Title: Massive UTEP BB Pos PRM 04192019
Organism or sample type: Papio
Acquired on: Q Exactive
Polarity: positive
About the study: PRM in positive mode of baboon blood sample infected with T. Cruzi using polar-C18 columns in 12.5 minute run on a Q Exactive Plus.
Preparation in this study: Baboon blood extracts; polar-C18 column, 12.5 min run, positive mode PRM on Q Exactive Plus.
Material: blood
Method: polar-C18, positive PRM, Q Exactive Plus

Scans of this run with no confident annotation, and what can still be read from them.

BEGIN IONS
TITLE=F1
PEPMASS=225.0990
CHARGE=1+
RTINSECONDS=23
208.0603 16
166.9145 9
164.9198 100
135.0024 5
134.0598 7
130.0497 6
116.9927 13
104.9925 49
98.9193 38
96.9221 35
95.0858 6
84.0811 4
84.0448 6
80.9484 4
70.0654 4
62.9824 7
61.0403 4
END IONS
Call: Reads as inorganic or metal-containing ion. A better scan would help confirm this. (p = 0.78)

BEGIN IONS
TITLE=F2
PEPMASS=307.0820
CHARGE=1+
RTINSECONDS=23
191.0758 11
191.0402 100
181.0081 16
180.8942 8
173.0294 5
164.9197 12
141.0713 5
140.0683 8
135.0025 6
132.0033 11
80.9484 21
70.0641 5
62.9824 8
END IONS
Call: Small ions: 141.0713 C11H9+, 70.0641 C4H8N+. Formula: undetermined. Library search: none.

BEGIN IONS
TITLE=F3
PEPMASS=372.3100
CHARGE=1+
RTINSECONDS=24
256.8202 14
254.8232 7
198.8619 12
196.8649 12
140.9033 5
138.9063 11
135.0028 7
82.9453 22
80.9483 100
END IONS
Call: Tentative composition C21H42NO4+. A better scan would help confirm this. Much of the strong signal is not assigned to this ion.

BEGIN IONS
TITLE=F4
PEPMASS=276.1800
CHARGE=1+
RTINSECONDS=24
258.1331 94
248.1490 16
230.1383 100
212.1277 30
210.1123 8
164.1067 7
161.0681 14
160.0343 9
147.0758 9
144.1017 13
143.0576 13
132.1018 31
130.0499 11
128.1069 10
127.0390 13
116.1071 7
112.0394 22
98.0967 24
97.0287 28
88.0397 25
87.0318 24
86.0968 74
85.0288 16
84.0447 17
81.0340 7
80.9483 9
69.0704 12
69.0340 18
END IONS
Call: Reads as inorganic or metal-containing ion. A better scan would help confirm this. (p = 0.78)

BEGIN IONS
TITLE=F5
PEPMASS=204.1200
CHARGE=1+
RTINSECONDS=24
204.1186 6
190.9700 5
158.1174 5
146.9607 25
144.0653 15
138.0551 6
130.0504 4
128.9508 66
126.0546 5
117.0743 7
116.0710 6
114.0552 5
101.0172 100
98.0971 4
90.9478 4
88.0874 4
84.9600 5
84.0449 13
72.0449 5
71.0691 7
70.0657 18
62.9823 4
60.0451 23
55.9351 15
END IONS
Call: Reads as inorganic or metal-containing ion. A better scan would help confirm this. (p = 0.78)

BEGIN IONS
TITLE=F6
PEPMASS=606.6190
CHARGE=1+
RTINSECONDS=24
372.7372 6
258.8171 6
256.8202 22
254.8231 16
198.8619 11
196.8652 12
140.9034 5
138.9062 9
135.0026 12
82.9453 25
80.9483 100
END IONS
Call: Reads as inorganic or metal-containing ion. (p = 0.80)

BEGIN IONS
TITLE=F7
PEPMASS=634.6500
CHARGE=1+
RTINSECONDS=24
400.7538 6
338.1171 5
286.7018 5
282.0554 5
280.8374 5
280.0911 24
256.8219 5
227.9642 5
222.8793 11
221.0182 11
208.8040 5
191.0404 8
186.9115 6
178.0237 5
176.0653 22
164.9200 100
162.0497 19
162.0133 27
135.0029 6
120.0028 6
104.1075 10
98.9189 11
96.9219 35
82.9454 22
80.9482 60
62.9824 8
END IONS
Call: Reads as inorganic or metal-containing ion. A better scan would help confirm this. (p = 0.78)

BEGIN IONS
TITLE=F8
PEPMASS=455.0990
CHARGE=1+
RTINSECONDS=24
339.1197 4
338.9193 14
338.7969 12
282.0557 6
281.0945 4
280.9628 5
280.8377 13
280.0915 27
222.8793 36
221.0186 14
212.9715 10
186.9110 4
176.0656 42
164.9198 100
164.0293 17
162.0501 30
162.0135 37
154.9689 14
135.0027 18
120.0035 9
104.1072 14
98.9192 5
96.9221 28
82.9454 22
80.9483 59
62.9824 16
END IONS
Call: Reads as inorganic or metal-containing ion. A better scan would help confirm this. (p = 0.77)

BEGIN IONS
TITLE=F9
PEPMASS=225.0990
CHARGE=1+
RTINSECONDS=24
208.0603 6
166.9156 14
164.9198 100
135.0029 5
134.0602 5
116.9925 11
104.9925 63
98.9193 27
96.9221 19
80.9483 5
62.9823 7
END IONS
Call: Reads as inorganic or metal-containing ion. A better scan would help confirm this. (p = 0.78)

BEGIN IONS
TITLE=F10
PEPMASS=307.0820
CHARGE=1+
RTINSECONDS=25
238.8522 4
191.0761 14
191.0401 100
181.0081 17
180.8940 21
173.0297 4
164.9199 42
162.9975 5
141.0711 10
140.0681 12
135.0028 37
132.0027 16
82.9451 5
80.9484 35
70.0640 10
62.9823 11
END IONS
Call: Small ions: 141.0711 C11H9+, 70.0640 C4H8N+. Formula: undetermined. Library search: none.

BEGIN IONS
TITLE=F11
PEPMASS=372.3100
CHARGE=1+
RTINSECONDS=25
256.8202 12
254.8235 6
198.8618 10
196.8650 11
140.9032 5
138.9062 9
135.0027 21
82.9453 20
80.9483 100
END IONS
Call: Tentative composition C21H42NO4+. A better scan would help confirm this. Much of the strong signal is not assigned to this ion.

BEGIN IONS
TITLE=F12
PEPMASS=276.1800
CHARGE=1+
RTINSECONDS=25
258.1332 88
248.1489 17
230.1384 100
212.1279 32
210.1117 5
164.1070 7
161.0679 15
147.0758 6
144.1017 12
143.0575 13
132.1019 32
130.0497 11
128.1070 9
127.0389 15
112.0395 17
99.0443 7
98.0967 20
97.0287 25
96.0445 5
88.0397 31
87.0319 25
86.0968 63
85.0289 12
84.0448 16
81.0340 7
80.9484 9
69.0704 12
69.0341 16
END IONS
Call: Reads as inorganic or metal-containing ion. A better scan would help confirm this. (p = 0.78)

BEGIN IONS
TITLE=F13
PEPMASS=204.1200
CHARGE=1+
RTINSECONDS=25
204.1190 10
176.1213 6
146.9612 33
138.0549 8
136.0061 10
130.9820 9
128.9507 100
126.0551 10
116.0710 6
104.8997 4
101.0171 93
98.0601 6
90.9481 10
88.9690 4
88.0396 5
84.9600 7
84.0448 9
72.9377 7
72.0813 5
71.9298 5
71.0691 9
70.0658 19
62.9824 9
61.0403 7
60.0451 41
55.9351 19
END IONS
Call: Reads as inorganic or metal-containing ion. A better scan would help confirm this. (p = 0.78)

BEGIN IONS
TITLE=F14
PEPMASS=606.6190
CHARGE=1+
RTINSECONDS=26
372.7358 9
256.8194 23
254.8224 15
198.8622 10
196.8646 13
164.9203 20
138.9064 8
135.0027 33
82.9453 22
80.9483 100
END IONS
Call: Reads as inorganic or metal-containing ion. (p = 0.80)

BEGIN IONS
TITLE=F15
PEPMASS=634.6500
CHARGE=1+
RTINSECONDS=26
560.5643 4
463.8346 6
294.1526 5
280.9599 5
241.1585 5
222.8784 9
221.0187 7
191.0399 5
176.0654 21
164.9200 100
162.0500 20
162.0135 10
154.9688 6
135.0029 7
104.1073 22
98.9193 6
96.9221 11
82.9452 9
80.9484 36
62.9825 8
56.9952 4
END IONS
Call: Reads as inorganic or metal-containing ion. A better scan would help confirm this. (p = 0.78)

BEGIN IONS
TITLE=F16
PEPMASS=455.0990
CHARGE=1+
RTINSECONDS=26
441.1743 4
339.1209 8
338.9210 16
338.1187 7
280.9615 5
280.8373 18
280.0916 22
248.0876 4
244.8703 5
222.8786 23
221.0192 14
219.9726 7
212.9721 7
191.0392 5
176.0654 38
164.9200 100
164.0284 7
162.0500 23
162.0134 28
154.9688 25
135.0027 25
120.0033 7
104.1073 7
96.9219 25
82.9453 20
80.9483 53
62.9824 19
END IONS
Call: Reads as inorganic or metal-containing ion. A better scan would help confirm this. (p = 0.78)

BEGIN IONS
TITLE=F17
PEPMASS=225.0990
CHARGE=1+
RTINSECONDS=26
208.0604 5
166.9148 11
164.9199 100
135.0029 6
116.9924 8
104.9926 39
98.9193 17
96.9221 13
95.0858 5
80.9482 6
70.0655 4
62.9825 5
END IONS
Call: Reads as inorganic or metal-containing ion. A better scan would help confirm this. (p = 0.78)

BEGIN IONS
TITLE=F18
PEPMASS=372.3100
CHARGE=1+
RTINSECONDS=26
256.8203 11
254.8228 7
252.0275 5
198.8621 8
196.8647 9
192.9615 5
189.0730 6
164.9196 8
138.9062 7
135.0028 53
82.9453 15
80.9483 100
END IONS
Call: Tentative composition C21H42NO4+. A better scan would help confirm this. Much of the strong signal is not assigned to this ion.

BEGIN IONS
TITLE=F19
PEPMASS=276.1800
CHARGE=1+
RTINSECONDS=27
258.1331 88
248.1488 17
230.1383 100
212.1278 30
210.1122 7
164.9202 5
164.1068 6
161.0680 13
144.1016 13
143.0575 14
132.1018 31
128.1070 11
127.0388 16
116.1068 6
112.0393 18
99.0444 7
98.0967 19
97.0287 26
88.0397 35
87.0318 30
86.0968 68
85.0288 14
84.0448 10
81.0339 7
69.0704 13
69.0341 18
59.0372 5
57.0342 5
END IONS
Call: Reads as inorganic or metal-containing ion. A better scan would help confirm this. (p = 0.78)
